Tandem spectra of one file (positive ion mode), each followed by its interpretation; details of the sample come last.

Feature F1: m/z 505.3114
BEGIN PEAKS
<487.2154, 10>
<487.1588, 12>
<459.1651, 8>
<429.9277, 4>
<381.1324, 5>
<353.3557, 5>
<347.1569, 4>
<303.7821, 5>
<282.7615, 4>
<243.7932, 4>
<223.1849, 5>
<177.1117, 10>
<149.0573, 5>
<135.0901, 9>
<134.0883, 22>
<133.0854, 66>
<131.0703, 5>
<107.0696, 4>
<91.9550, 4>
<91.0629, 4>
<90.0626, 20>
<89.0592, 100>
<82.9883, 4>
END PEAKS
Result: Fragments with one fitting formula: 133.0854 C6H13O3+, 89.0592 C4H9O2+. Often a marker: 133.0854 (polyethylene glycol unit), 89.0592 (polyethylene glycol unit); isomers are possible. Formula candidates: C24H45N2O9+ 0.13. Retention time: 231 s.

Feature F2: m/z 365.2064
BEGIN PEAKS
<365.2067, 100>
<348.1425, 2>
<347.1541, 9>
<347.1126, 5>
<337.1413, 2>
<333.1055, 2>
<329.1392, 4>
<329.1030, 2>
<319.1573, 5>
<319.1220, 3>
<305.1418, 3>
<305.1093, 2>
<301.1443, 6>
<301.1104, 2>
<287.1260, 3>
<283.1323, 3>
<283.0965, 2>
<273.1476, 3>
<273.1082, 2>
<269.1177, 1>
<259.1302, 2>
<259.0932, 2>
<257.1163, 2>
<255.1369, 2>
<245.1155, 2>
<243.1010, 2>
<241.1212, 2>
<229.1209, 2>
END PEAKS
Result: Best ion formula, uncertain: C19H29N2O5+. This ion alone may not settle the call. Retention time: 247 s.

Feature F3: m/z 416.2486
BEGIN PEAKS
<273.1224, 100>
<133.0852, 12> "C6H13O3+"
<132.1010, 20>
<117.0540, 34> "C5H9O3+"
<104.1064, 70>
<89.0593, 9> "C4H9O2+"
END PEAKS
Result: Best ion formula, uncertain: C17H38NO10+. A better scan would help confirm this. Confidence 0.88. Retention time: 235 s.

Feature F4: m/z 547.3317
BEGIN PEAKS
<530.1898, 2>
<529.1669, 2>
<503.2358, 2>
<493.2304, 1>
<487.1270, 2>
<441.1552, 1>
<413.0734, 1>
<409.2489, 1>
<285.1199, 3>
<183.1926, 2>
<182.1885, 5>
<177.1113, 13> "C8H17O4+ from *CCOCCOCCOCCO"
<175.0961, 2>
<175.0744, 2>
<168.1357, 1>
<167.0707, 1>
<159.0793, 1>
<133.0853, 89> "C6H13O3+ from *CCOCCOCCO"
<131.0696, 4> "C6H11O3+"
<130.0854, 2>
<117.0907, 2>
<107.0698, 8> "C4H11O3+ from *OCCOCCO"
<97.0633, 1>
<89.0591, 100> "C4H9O2+ from *CCOCCO"
<87.0435, 13> "C4H7O2+"
END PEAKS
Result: [M+H]+ of C24H50O13, probably dodecaethylene glycol, OCCOCCOCCOCCOCCOCCOCCOCCOCCOCCOCCOCCO. Class: Organooxygen compounds. Confidence 0.83. Retention time: 243 s.
Structure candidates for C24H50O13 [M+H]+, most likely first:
dodecaethylene glycol, OCCOCCOCCOCCOCCOCCOCCOCCOCCOCCOCCOCCO (83%)
none of these (17%)

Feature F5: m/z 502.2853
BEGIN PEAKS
<485.1899, 5>
<484.2129, 20>
<484.1462, 18>
<456.1629, 5>
<440.1770, 10>
<385.1282, 5>
<343.1258, 6>
<291.1414, 9>
<247.1177, 18>
<218.0811, 5> "C12H12NO3+"
<203.0910, 17> "C9H15O5+"
<178.0892, 7>
<177.1117, 16> "C8H17O4+"
<161.0805, 16> "C7H13O4+"
<159.0647, 55> "C7H11O4+"
<147.0652, 8> "C6H11O4+"
<133.0857, 48> "C6H13O3+"
<131.0698, 12> "C6H11O3+"
<117.0541, 100> "C5H9O3+"
<115.0386, 16> "C5H7O3+"
<113.0594, 10> "C6H9O2+"
<107.0698, 7> "C4H11O3+"
<103.0751, 8> "C5H11O2+"
<103.0384, 43> "C4H7O3+"
<101.0593, 7> "C5H9O2+"
<99.0434, 12> "C5H7O2+"
<89.0592, 33> "C4H9O2+"
<87.0436, 12> "C4H7O2+"
END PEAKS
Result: Best ion formula, uncertain: C21H44NO12+. A better scan would help confirm this. Confidence 0.78. Retention time: 253 s.
Structure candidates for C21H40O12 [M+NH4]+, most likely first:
COC(=O)COCCOCCOCCOCCOCCOCCOCCOCCOC(C)=O (8%)
COC(=O)CCOCCOCCOCCOCCOCCOCCOCCOCC(=O)OC (5%)
COC(=O)CCOCCOCCOCCOCCOCCOCCOCCOCCC(=O)O (3%)
none of these (84%)

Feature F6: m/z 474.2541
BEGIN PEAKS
<207.1222, 3>
<191.0917, 2>
<179.0919, 1>
<177.1121, 2>
<163.0962, 2>
<161.0802, 15> "C7H13O4+ from *CCOCCOCC(=O)OC"
<147.1008, 4>
<147.0646, 6> "C6H11O4+"
<133.0854, 5> "C6H13O3+"
<131.0697, 2>
<121.0854, 2>
<118.0576, 2>
<117.0540, 100> "C5H9O3+ from *CCOCC(=O)OC"
<113.0594, 1>
<107.0697, 1>
<103.0750, 6> "C5H11O2+"
<103.0384, 48> "C4H7O3+"
<89.0590, 5> "C4H9O2+"
<87.0436, 2>
<59.0487, 4> "C3H7O+"
END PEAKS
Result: [M+NH4]+ of C19H36O12, probably COC(=O)COCCOCCOCCOCCOCCOCCOCCOCC(=O)O. Class: Carboxylic acids and derivatives. Confidence 0.72. Retention time: 253 s.
Structure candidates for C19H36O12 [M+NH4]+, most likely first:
COC(=O)COCCOCCOCCOCCOCCOCCOCCOCC(=O)O (72%)
none of these (28%)

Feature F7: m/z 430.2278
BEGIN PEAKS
<430.2231, 34> "C17H36NO11+ (precursor)"
<161.0802, 13> "C7H13O4+ from *CCOCCOCC(=O)OC"
<147.1012, 2>
<147.0648, 8> "C6H11O4+"
<133.0860, 4>
<117.0540, 100> "C5H9O3+ from *CCOCC(=O)OC"
<103.0751, 7> "C5H11O2+"
<103.0383, 39> "C4H7O3+"
<89.0593, 4>
END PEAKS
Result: [M+NH4]+ of C17H32O11, probably COC(=O)COCCOCCOCCOCCOCCOCCOCC(=O)O. Confidence 0.74. Retention time: 239 s.
Structure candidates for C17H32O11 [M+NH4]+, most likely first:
COC(=O)COCCOCCOCCOCCOCCOCCOCC(=O)O (74%)
none of these (26%)

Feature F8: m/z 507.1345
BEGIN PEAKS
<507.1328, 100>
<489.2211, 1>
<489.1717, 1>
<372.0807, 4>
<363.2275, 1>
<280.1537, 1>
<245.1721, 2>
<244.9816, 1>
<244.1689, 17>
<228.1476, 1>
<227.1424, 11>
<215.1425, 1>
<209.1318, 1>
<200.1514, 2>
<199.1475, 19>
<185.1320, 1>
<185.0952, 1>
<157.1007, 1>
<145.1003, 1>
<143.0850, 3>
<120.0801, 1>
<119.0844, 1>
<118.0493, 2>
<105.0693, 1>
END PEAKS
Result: Fragments with one fitting formula: 157.1007 C12H13+, 143.0850 C11H11+, 118.0493 C4H8NO3+. Retention time: 243 s.

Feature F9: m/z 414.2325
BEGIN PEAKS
<414.2307, 100> "C17H36NO10+ (precursor)"
<379.1293, 4>
<367.7299, 4>
<259.2099, 4>
<257.0572, 5>
<161.0799, 7> "C7H13O4+"
<148.0666, 4>
<129.9384, 3>
<117.0537, 27> "C5H9O3+"
<103.0380, 12> "C4H7O3+"
<84.8757, 3>
<84.0151, 4>
<66.9164, 3>
<60.9618, 3>
<60.9396, 3>
END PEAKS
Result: C17H36NO10+; most likely C17H32O10 as [M+NH4]+. No structure assigned. Class: Carboxylic acids and derivatives. A better scan would help confirm this. Confidence 0.89. Retention time: 225 s.
Structure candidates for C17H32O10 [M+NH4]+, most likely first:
COC(=O)CCOCCOCCOCCOCCOCCOCC(=O)OC (16%)
COC(=O)CCOCCOCCOCCOCCOCCOCCC(=O)O (7%)
CCOC(=O)COCCOCCOCCOCCOCCOCC(=O)OC (in silico) (7%)
none of these (70%)

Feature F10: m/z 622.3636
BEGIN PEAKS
<459.2783, 6> "C20H43O11+ (C6H13NO4 lost)"
<415.2503, 1>
<371.2244, 1>
<327.1983, 1>
<283.1743, 2>
<271.0590, 5> "C15H11O5+"
<239.1485, 2>
<221.1371, 4> "C10H21O5+"
<177.1115, 29> "C8H17O4+"
<175.0953, 1>
<151.0958, 1>
<145.0850, 1>
<134.0888, 3>
<133.0854, 100> "C6H13O3+"
<131.0699, 4> "C6H11O3+"
<130.0852, 2>
<117.0903, 1>
<107.0697, 4> "C4H11O3+"
<101.0593, 2>
<99.0437, 1>
<90.0624, 1>
<89.0592, 69> "C4H9O2+"
<87.0435, 6> "C4H7O2+"
<85.0277, 1>
<75.0435, 1>
END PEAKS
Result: C26H56NO15+; most likely C26H52O15 as [M+NH4]+. No structure assigned. Class: Organooxygen compounds. Confidence 0.73. Retention time: 227 s.
Structure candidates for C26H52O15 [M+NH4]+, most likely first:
CC1OC(OCCOCCOCCOCCOCCOCCOCCOCCOCCOCCO)C(O)C(O)C1O (in silico) (10%)
OCCOCCOCCOCCOCCOCCOCCOCCOCCOCCOC1CC(O)C(O)C(CO)O1 (in silico) (3%)
none of these (87%)

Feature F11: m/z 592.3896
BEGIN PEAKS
<283.1736, 1>
<239.1483, 1>
<221.1380, 2>
<178.1145, 3>
<177.1114, 21> "C8H17O4+"
<175.0962, 3>
<151.0960, 2>
<149.1173, 1>
<134.0886, 10>
<133.0853, 100> "C6H13O3+"
<131.0697, 5> "C6H11O3+"
<130.0857, 2>
<117.0901, 2>
<107.0697, 6> "C4H11O3+"
<90.0624, 7>
<89.0591, 97> "C4H9O2+"
<87.0435, 12> "C4H7O2+"
<73.0643, 1>
END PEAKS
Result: C26H58NO13+; most likely C26H54O13 as [M+NH4]+. No structure assigned. Confidence 0.77. Retention time: 240 s.
Structure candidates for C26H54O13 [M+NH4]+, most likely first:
CCOCCOCCOCCOCCOCCOCCOCCOCCOCCOCCOCCOCCO (43%)
OCCOCCOCCOCCOCCOCCCCOCCOCCOCCOCCOCCOCCO (5%)
none of these (52%)

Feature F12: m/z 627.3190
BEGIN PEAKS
<627.3181, 100> "C26H52NaO15+ (precursor)"
<482.2637, 4>
<481.2606, 18> "C20H42NaO11+ (C6H10O4 lost)"
END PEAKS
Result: Best ion formula, uncertain: C26H52NaO15+. This ion alone may not settle the call. Confidence 0.83. Retention time: 226 s.

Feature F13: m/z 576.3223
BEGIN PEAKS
<279.1428, 1>
<235.1170, 6> "C10H19O6+"
<207.1221, 6> "C9H19O5+"
<191.0911, 4> "C8H15O5+"
<177.1115, 4> "C8H17O4+"
<175.0959, 3>
<163.0959, 7> "C7H15O4+"
<148.0678, 1>
<147.1010, 4> "C7H15O3+"
<147.0647, 18> "C6H11O4+"
<134.0890, 1>
<133.0854, 16> "C6H13O3+"
<131.0697, 8> "C6H11O3+"
<121.0853, 3>
<121.0489, 1>
<119.0700, 2>
<107.0696, 3>
<104.0417, 5>
<103.0748, 7> "C5H11O2+"
<103.0384, 100> "C4H7O3+"
<89.0592, 11> "C4H9O2+"
<87.0436, 8> "C4H7O2+"
<59.0487, 1>
END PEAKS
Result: [M+NH4]+ of C24H46O14; a weak lead is COC(=O)CCOCCOCCOCCOCCOCCOCCOCCOCCOCCOCC(=O)O or something close to it. Class: Carboxylic acids and derivatives. Confidence 0.50. Retention time: 237 s.
Structure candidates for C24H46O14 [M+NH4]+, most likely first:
COC(=O)CCOCCOCCOCCOCCOCCOCCOCCOCCOCCOCC(=O)O (27%)
O=CCOCCOCCOCCOCCOCCOCCOCCOCCOCCOCCOCC(=O)O (14%)
CC(=O)OCCOCCOCCOCCOCCOCCOCCOCCOCCOCCOCC(=O)O (14%)
COC(=O)COCCOCCOCCOCCOCCOCCOCCOCCOCCOCC(=O)OC (4%)
none of these (41%)

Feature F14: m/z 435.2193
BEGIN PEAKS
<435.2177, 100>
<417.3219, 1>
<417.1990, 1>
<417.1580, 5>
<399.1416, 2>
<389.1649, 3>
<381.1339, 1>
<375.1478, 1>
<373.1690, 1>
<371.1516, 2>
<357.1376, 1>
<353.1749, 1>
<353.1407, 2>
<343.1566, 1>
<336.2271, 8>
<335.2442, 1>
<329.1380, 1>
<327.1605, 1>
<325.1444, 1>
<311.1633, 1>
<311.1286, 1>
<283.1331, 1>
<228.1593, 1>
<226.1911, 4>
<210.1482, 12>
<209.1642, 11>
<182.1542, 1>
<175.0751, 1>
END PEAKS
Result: Best ion formula, uncertain: C18H36NaO10+. This ion alone may not settle the call. Retention time: 249 s.

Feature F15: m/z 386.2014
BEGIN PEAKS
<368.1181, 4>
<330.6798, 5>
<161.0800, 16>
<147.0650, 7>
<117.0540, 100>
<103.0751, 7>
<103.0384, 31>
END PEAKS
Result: Formula candidates: C15H32NO10+ 0.86. Assuming C15H32NO10+: peaks explained: 161.0800 C7H13O4+, 147.0650 C6H11O4+, 117.0540 C5H9O3+, 103.0751 C5H11O2+, 103.0384 C4H7O3+. Retention time: 224 s.

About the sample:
Source given for the study: environmental samples
MS platform: LTQ Orbitrap Elite
Sample metadata: material: seawater or river water; method: LC-MS/MS positive mode, LTQ Orbitrap Elite; extract: PPL solid-phase extraction; site: Border Field; latitude and longitude as deposited: 32.54 N, 117.13 W; setting: surf zone
Dataset: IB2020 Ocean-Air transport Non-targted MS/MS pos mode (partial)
